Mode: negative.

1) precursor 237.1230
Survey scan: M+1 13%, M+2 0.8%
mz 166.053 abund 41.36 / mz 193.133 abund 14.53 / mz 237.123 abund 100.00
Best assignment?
Ion formula probably C12H17N2O3-. RT = 1630 s Energy setting: 35.

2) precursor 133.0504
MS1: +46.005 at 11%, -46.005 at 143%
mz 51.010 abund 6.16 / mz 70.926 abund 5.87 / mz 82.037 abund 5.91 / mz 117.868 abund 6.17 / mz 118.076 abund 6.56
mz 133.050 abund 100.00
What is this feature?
Ion formula probably C5H9O4-. RT = 1669 s Energy setting: 35.

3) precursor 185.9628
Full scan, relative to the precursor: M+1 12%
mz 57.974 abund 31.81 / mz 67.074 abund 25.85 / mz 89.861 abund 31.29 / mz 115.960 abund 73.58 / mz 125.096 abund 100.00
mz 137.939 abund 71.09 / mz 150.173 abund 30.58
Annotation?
Likely inorganic or metal-containing ion. Estimated probability 0.80. RT = 1606 s Energy setting: 35.

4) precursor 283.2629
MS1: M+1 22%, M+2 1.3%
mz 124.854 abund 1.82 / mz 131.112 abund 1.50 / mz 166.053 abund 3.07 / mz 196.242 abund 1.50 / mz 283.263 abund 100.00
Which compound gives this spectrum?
Ion formula probably C18H35O2-. RT = 1672 s Energy setting: 35.

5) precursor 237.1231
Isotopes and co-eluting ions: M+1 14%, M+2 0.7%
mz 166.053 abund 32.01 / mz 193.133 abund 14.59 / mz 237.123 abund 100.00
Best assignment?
Ion formula probably C12H17N2O3-. RT = 1679 s Energy setting: 35.

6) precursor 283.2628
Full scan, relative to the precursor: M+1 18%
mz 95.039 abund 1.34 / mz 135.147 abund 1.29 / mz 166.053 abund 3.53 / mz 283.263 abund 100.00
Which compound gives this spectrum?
Ion formula C18H35O2-; adduct and structure open. RT = 1623 s Energy setting: 35.

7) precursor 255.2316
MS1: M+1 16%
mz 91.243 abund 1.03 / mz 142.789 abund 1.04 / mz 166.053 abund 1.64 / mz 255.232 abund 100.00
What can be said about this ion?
Ion formula C16H31O2-; adduct and structure open. A better scan would help confirm this. RT = 1620 s Energy setting: 35.

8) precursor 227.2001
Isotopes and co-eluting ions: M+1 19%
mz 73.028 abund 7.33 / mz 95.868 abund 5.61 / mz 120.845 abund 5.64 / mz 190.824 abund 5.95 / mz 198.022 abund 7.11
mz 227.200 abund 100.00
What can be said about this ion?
Ion formula probably C14H27O2-. RT = 1627 s Energy setting: 35.

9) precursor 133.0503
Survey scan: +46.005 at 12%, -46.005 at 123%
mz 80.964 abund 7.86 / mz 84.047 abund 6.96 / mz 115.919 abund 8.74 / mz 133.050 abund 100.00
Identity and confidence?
Ion formula probably C5H9O4-. RT = 1644 s Energy setting: 35.

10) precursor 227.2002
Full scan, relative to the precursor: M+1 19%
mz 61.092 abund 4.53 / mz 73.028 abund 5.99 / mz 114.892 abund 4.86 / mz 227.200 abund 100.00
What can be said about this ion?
Ion formula probably C14H27O2-. RT = 1662 s Energy setting: 35.

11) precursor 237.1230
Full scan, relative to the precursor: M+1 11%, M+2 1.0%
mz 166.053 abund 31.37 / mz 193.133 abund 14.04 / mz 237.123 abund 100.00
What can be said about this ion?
Ion formula probably C12H17N2O3-. A better scan would help confirm this. RT = 1654 s Energy setting: 35.

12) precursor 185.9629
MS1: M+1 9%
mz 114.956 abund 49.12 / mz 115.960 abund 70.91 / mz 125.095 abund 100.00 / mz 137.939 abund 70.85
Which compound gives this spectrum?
Likely inorganic or metal-containing ion. Estimated probability 0.80. RT = 1676 s Energy setting: 35.

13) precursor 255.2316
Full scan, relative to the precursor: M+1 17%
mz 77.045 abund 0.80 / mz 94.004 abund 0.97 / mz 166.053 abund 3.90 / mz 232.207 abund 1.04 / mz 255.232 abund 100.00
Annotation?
Ion formula C16H31O2-; adduct and structure open. RT = 1644 s Energy setting: 35.

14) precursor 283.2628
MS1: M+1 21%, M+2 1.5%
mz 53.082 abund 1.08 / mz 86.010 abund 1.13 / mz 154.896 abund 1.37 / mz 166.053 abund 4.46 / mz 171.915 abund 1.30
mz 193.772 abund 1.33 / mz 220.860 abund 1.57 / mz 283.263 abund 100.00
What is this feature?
Ion formula probably C18H35O2-. RT = 1648 s Energy setting: 35.

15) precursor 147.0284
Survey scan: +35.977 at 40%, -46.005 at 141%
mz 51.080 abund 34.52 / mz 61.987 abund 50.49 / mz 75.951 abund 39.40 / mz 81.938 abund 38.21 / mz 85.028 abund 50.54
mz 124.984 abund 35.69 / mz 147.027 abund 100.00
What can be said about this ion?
Likely inorganic or metal-containing ion. Estimated probability 0.65. RT = 1637 s Energy setting: 35.

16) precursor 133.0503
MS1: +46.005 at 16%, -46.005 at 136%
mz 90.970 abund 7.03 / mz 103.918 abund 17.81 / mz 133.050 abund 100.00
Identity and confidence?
Ion formula probably C5H9O4-. A better scan would help confirm this. RT = 1620 s Energy setting: 35.

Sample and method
Source: Mus musculus
Acquired on: Thermo Q Exactive Orbitrap
This injection: genotype: wild type dam; treatment: 13C-glucose infusion of dam for 3 hours; time: embryonic day 15; health: normal pregnancy (euglycemic); material: fetal brain; chromatography: HILIC; SeQuant ZIC-HILIC (150 x 2.1mm,5um)
Data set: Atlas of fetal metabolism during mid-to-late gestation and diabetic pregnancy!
